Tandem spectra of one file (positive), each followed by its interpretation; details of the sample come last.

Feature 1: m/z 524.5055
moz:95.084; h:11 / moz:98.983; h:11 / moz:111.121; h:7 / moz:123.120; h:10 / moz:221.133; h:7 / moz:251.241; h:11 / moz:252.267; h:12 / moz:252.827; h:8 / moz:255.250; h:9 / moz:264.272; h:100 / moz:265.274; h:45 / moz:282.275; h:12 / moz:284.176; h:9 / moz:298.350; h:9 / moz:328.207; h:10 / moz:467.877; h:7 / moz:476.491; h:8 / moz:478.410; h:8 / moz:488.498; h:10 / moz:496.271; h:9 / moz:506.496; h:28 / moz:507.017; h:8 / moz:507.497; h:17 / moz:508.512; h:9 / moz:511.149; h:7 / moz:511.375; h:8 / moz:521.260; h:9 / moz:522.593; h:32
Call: Ion formula probably C33H66NO3+. Much of the strong signal is not assigned to this ion. Retention time: 9.6 min.

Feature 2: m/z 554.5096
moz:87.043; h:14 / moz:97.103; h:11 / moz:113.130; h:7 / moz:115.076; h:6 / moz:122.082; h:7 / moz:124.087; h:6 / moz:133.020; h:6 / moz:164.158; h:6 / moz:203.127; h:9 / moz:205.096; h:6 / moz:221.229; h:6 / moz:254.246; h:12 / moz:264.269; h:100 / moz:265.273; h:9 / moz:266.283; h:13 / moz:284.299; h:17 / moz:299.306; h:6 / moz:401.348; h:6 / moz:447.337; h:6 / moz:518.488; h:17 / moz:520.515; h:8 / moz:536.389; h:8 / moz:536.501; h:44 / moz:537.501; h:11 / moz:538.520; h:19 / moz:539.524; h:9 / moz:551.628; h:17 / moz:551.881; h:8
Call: Losses from the precursor: H2O to 536.501, 2 H2O to 518.488. By mass alone: 115.076 C6H11O2+, 87.043 C4H7O2+. No formula scored well. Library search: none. Retention time: 9.6 min.

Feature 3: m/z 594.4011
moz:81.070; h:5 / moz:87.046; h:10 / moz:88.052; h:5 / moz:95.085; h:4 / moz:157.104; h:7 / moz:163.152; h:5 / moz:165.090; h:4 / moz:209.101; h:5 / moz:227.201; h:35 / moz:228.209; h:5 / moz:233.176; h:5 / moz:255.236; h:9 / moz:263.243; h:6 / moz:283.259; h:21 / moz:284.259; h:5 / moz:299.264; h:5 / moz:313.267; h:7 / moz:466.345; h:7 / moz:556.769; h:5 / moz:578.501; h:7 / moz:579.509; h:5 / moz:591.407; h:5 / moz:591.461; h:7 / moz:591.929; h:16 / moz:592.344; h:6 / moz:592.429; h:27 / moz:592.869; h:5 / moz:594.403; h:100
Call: Ion formula probably C33H56NO8+. Retention time: 9.6 min.

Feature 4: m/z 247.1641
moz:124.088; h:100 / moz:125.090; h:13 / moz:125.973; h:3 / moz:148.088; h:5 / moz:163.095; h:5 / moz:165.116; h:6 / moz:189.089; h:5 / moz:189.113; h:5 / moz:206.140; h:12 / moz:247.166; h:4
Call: Ion formula probably C11H23N2O4+. A better scan would help confirm this. Retention time: 9.6 min.
Annotated peaks: 163.095 C7H15O4+ loss of C4H8N2; 189.113 C9H17O4+ loss of C2H6N2; 247.166 C11H23N2O4+ (precursor)

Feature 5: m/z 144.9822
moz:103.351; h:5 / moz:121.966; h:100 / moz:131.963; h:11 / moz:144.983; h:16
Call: Ion formula probably C5H2N2NaS+. A better scan would help confirm this. Much of the strong signal is not assigned to this ion. Retention time: 9.6 min.

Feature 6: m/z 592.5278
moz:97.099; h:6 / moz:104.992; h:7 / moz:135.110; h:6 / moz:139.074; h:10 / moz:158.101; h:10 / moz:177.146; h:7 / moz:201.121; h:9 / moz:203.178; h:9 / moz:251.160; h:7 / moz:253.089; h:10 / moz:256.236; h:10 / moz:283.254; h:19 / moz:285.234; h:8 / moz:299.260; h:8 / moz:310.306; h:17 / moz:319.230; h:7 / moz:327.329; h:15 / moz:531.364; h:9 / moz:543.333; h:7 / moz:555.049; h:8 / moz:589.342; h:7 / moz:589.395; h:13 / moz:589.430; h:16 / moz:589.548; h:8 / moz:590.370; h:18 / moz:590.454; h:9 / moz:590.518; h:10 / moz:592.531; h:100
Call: Ion formula probably C37H70NO4+. A better scan would help confirm this. Retention time: 9.7 min.

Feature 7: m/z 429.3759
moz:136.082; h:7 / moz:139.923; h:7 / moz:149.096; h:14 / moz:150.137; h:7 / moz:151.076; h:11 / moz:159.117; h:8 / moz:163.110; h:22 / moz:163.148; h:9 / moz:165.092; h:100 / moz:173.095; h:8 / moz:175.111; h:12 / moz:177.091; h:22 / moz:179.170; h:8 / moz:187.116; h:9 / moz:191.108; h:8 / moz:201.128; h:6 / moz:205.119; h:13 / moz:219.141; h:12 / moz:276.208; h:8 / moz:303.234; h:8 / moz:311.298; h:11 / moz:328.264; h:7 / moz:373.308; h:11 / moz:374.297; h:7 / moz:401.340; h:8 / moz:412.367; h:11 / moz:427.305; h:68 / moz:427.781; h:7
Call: By mass alone: 163.148 C12H19+, 159.117 C12H15+, 151.076 C9H11O2+. No formula scored well. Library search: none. Retention time: 9.7 min.

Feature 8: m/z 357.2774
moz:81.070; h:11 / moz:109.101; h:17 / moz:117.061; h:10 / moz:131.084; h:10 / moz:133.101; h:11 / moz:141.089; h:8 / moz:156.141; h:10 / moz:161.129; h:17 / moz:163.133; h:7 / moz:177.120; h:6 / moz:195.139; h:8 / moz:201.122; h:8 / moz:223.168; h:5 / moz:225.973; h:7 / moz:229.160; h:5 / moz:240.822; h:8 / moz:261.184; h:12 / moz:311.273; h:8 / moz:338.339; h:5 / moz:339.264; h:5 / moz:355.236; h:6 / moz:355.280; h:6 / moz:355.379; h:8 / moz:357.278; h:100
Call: Ion formula C24H37O2+; adduct and structure open. A better scan would help confirm this. Retention time: 9.7 min.

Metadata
Organism: Homo sapiens
MS platform: maXis impact HD
Preparation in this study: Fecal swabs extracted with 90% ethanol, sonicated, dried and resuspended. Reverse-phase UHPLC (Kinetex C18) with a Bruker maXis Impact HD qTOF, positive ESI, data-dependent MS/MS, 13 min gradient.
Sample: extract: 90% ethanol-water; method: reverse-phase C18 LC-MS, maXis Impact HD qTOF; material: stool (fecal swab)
Study: American Gut Phase 1 - Metabolomics
MassIVE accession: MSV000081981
